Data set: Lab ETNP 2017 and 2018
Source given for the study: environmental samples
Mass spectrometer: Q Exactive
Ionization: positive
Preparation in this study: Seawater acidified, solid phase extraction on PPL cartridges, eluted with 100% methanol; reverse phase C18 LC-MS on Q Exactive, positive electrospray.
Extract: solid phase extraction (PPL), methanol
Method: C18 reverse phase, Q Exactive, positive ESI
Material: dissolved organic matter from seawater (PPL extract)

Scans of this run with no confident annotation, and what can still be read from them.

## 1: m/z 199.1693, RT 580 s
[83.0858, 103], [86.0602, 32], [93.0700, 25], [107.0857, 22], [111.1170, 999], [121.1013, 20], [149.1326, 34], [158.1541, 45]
Likely formula C12H22O2 ([M+H]+, ion C12H23O2+). Confidence 0.76.
Peak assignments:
  m/z 83.0858 C6H11+ (C6H12O2 lost)
  m/z 111.1170 C8H15+ (C4H8O2 lost)

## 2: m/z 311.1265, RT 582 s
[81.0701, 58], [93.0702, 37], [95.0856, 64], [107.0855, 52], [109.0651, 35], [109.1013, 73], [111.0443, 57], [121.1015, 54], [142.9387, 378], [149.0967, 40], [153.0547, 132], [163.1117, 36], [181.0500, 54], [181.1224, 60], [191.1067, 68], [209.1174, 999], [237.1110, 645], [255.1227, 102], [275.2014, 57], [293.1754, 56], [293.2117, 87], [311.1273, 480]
Small ions: 153.0547 C8H9O3+, 111.0443 C6H7O2+, 109.1013 C8H13+, 107.0855 C8H11+, 95.0856 C7H11+, 81.0701 C6H9+. No confident formula. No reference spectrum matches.

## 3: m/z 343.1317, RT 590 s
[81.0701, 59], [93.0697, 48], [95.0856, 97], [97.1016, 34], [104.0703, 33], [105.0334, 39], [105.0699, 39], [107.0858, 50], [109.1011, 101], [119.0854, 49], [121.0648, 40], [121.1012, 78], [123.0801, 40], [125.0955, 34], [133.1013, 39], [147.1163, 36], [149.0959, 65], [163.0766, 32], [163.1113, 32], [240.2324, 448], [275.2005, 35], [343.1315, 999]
Small ions: 149.0959 C10H13O+, 133.1013 C10H13+, 123.0801 C8H11O+, 121.0648 C8H9O+, 119.0854 C9H11+, 109.1011 C8H13+, 107.0858 C8H11+, 105.0699 C8H9+, 104.0703 C4H10NO2+, 97.1016 C7H13+, 95.0856 C7H11+, 93.0697 C7H9+, 81.0701 C6H9+. No confident formula. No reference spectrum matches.

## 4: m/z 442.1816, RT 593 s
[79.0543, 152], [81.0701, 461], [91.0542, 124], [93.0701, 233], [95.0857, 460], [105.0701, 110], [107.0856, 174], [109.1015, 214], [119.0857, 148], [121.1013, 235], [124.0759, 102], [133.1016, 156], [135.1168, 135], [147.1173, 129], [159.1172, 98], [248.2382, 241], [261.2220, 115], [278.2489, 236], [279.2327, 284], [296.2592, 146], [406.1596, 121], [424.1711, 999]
Mass differences fit H2O to 424.1711, 2 H2O to 406.1596. Small ions: 159.1172 C12H15+, 147.1173 C11H15+, 135.1168 C10H15+, 133.1016 C10H13+, 124.0759 C7H10NO+, 119.0857 C9H11+, 109.1015 C8H13+, 107.0856 C8H11+, 105.0701 C8H9+, 95.0857 C7H11+, 93.0701 C7H9+, 91.0542 C7H7+, 81.0701 C6H9+, 79.0543 C6H7+. Tentative formulas, best first: C21H33NO5PS+, score 0.14. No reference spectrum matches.

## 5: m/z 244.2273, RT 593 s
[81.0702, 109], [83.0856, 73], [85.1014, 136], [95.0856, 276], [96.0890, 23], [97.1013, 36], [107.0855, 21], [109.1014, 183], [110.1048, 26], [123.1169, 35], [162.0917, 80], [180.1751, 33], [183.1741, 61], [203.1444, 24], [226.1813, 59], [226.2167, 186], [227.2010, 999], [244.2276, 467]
Tentatively N-lauroylethanolamine, CCCCCCCCCCCC(=O)NCCO or a related isomer (C14H29NO2, [M+H]+). Class: Organonitrogen compounds. Confidence 0.51.
Peak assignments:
  m/z 81.0702 C6H9+ (C8H21NO2 lost)
  m/z 83.0856 C6H11+ (C8H19NO2 lost)
  m/z 85.1014 C6H13+ (C8H17NO2 lost)
  m/z 95.0856 C7H11+ (C7H19NO2 lost)
  m/z 109.1014 C8H13+ (C6H17NO2 lost)
  m/z 183.1741 C12H23O+ (C2H7NO lost)
  m/z 226.2167 C14H28NO+ (H2O lost)
  m/z 227.2010 C14H27O2+ (NH3 lost)
  m/z 244.2276 C14H30NO2+ (precursor)
Chance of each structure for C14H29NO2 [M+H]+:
  N-lauroylethanolamine, CCCCCCCCCCCC(=O)NCCO 51%
  N-(3-hydroxypropyl)undecanamide, CCCCCCCCCCC(=O)NCCCO 11%
  2-aminoethyl dodecanoate, CCCCCCCCCCCC(=O)OCCN 5%
  other 33%

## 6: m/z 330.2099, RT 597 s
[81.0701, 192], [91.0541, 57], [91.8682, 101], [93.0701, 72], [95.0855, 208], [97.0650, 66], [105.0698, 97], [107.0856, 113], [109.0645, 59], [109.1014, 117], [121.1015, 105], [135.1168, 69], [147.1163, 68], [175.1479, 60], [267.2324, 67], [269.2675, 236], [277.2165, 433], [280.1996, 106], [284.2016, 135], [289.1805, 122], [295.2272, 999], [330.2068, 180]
Small ions: 135.1168 C10H15+, 109.1014 C8H13+, 109.0645 C7H9O+, 107.0856 C8H11+, 105.0698 C8H9+, 97.0650 C6H9O+, 95.0855 C7H11+, 93.0701 C7H9+, 91.0541 C7H7+, 81.0701 C6H9+. No confident formula. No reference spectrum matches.

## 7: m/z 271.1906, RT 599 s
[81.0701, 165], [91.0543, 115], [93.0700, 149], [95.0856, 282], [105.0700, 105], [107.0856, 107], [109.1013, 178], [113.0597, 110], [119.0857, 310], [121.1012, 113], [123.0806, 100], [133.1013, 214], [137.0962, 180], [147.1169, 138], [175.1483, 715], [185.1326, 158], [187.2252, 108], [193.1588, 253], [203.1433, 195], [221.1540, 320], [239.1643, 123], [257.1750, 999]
A weak lead: FA 14:2;O2 methyl ester, C15H26O4, [M+H]+. Confidence 0.55.
Peak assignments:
  m/z 81.0701 C6H9+ (C9H18O4 lost)
  m/z 91.0543 C7H7+ (C8H20O4 lost)
  m/z 93.0700 C7H9+ (C8H18O4 lost)
  m/z 95.0856 C7H11+ (C8H16O4 lost)
  m/z 105.0700 C8H9+ (C7H18O4 lost)
  m/z 107.0856 C8H11+ (C7H16O4 lost)
  m/z 109.1013 C8H13+ (C7H14O4 lost)
  m/z 113.0597 C6H9O2+ (C9H18O2 lost)
  m/z 119.0857 C9H11+ (C6H16O4 lost)
  m/z 123.0806 C8H11O+ (C7H16O3 lost)
  m/z 133.1013 C10H13+ (C5H14O4 lost)
  m/z 137.0962 C9H13O+ (C6H14O3 lost)
  m/z 147.1169 C11H15+ (C4H12O4 lost)
  m/z 175.1483 C13H19+ (C2H8O4 lost)
  m/z 185.1326 C14H17+ (CH10O4 lost)
  m/z 193.1588 C13H21O+ (C2H6O3 lost)
  m/z 203.1433 C14H19O+ (CH8O3 lost)
  m/z 221.1540 C14H21O2+ (CH6O2 lost)
  m/z 239.1643 C14H23O3+ (CH4O lost)
  m/z 257.1750 C14H25O4+ (CH2 lost)

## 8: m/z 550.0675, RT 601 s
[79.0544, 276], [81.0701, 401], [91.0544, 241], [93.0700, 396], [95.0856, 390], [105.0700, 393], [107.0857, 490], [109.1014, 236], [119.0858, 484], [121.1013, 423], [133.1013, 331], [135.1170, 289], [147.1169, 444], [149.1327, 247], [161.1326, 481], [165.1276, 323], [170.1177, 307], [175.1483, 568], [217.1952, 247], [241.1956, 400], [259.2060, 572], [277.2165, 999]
Small ions: 170.1177 C9H16NO2+, 165.1276 C11H17O+, 161.1326 C12H17+, 149.1327 C11H17+, 147.1169 C11H15+, 135.1170 C10H15+, 133.1013 C10H13+, 119.0858 C9H11+, 109.1014 C8H13+, 107.0857 C8H11+, 105.0700 C8H9+, 95.0856 C7H11+, 93.0700 C7H9+, 91.0544 C7H7+, 81.0701 C6H9+, 79.0544 C6H7+. Possible markers: 91.0544 (benzyl or tropylium). No confident formula. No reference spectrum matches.

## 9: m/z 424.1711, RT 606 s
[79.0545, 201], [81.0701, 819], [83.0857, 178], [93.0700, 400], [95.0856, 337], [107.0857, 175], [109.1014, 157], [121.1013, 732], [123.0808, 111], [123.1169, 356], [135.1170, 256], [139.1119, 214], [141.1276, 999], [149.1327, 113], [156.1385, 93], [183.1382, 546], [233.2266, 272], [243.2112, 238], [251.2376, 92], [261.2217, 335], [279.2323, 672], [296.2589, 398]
Small ions: 156.1385 C9H18NO+, 149.1327 C11H17+, 141.1276 C9H17O+, 139.1119 C9H15O+, 135.1170 C10H15+, 123.1169 C9H15+, 123.0808 C8H11O+, 109.1014 C8H13+, 107.0857 C8H11+, 95.0856 C7H11+, 93.0700 C7H9+, 83.0857 C6H11+, 81.0701 C6H9+, 79.0545 C6H7+. Tentative formulas, best first: C15H32NNaO9P+, score 0.14. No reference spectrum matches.

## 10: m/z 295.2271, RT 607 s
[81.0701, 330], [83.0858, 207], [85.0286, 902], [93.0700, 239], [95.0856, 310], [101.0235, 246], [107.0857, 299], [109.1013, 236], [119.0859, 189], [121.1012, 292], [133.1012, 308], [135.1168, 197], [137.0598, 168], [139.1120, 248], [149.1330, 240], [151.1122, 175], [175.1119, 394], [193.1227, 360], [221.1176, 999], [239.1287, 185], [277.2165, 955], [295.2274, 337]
Likely formula C18H30O3 ([M+H]+, ion C18H31O3+). This scan alone may not settle the call. Confidence 0.78.
Peak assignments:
  m/z 81.0701 C6H9+
  m/z 83.0858 C6H11+
  m/z 85.0286 C4H5O2+
  m/z 93.0700 C7H9+
  m/z 95.0856 C7H11+
  m/z 101.0235 C4H5O3+ (C14H26 lost)
  m/z 107.0857 C8H11+ (C10H20O3 lost)
  m/z 109.1013 C8H13+ (C10H18O3 lost)
  m/z 119.0859 C9H11+ (C9H20O3 lost)
  m/z 133.1012 C10H13+ (C8H18O3 lost)
  m/z 135.1168 C10H15+ (C8H16O3 lost)
  m/z 137.0598 C8H9O2+ (C10H22O lost)
  m/z 139.1120 C9H15O+ (C9H16O2 lost)
  m/z 149.1330 C11H17+ (C7H14O3 lost)
  m/z 151.1122 C10H15O+ (C8H16O2 lost)
  m/z 193.1227 C12H17O2+ (C6H14O lost)
  m/z 277.2165 C18H29O2+ (H2O lost)
  m/z 295.2274 C18H31O3+ (precursor)

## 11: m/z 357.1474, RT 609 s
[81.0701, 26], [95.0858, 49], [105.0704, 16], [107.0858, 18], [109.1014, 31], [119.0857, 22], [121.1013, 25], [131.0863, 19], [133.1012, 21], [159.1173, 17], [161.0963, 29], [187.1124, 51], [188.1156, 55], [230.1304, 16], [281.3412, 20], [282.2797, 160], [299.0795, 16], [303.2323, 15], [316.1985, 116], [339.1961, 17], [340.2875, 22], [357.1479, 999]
Small ions: 159.1173 C12H15+, 133.1012 C10H13+, 119.0857 C9H11+, 109.1014 C8H13+, 107.0858 C8H11+, 105.0704 C8H9+, 95.0858 C7H11+, 81.0701 C6H9+. No confident formula. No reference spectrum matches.

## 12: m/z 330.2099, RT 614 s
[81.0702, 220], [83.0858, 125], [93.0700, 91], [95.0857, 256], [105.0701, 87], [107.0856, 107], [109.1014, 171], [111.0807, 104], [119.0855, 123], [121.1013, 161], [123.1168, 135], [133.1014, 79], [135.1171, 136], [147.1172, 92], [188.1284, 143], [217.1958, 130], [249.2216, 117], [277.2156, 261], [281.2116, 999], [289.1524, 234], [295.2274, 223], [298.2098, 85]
Tentative composition C17H32NO3S+. Confidence 0.82.
Peak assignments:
  m/z 81.0702 C6H9+
  m/z 83.0858 C6H11+
  m/z 93.0700 C7H9+
  m/z 95.0857 C7H11+
  m/z 105.0701 C8H9+
  m/z 107.0856 C8H11+
  m/z 109.1014 C8H13+
  m/z 111.0807 C7H11O+
  m/z 119.0855 C9H11+
  m/z 123.1168 C9H15+
  m/z 133.1014 C10H13+ (C7H19NO3S lost)
  m/z 135.1171 C10H15+ (C7H17NO3S lost)
  m/z 147.1172 C11H15+ (C6H17NO3S lost)
  m/z 188.1284 C9H18NO3+ (C8H14S lost)
  m/z 217.1958 C16H25+ (CH7NO3S lost)
  m/z 249.2216 C17H29O+ (H3NO2S lost)
  m/z 281.2116 C17H29O3+ (H3NS lost)

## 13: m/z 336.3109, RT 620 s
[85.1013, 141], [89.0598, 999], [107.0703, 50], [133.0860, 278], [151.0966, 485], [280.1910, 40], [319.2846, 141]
Likely Triethylene Glycol Monododecyl Ether, CCCCCCCCCCCCOCCOCCOCCO or a close isomer (C18H38O4, [M+NH4]+). Class: Organooxygen compounds. Confidence 0.72.
Peak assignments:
  m/z 85.1013 C6H13+
  m/z 107.0703 C4H11O3+
  m/z 151.0966 C6H15O4+ (C12H27N lost)
  m/z 319.2846 C18H39O4+ (NH3 lost)
Chance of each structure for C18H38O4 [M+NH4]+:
  Triethylene Glycol Monododecyl Ether, CCCCCCCCCCCCOCCOCCOCCO 72%
  2-[2-[2-(10-methylundecoxy)ethoxy]ethoxy]ethanol, CC(C)CCCCCCCCCOCCOCCOCCO 6%
  2-[2-[2-(3-methylundecoxy)ethoxy]ethoxy]ethanol, CCCCCCCCC(C)CCOCCOCCOCCO 5%
  2-[2-[2-(9-methylundecoxy)ethoxy]ethoxy]ethanol, CCC(C)CCCCCCCCOCCOCCOCCO 4%
  2-[2-[2-(5-methylundecoxy)ethoxy]ethoxy]ethanol, CCCCCCC(C)CCCCOCCOCCOCCO 3%
  other 10%

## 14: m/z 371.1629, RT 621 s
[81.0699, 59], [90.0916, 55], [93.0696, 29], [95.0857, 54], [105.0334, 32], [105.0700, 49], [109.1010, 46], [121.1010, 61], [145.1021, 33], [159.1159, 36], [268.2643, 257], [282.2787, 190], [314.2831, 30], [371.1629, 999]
Small ions: 109.1010 C8H13+, 105.0700 C8H9+, 95.0857 C7H11+, 93.0696 C7H9+, 90.0916 C4H12NO+, 81.0699 C6H9+. No confident formula. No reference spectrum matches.

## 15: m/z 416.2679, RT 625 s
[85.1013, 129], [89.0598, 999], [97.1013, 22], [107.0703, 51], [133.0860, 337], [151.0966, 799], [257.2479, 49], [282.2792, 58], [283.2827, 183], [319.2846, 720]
Tentatively 2-[2-(2-dodecoxyethoxy)ethoxy]ethyl hydrogen sulfate, CCCCCCCCCCCCOCCOCCOCCOS(=O)(=O)O or a related isomer (C18H38O7S, [M+NH4]+). Class: Organic sulfuric acids and derivatives. Confidence 0.70.
Peak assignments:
  m/z 85.1013 C6H13+
  m/z 89.0598 C4H9O2+
  m/z 107.0703 C4H11O3+
  m/z 133.0860 C6H13O3+
  m/z 151.0966 C6H15O4+
  m/z 257.2479 C16H33O2+ (C2H9NO5S lost)
  m/z 319.2846 C18H39O4+ (H3NO3S lost)
Chance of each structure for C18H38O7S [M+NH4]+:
  2-[2-(2-dodecoxyethoxy)ethoxy]ethyl hydrogen sulfate, CCCCCCCCCCCCOCCOCCOCCOS(=O)(=O)O 70%
  other 30%
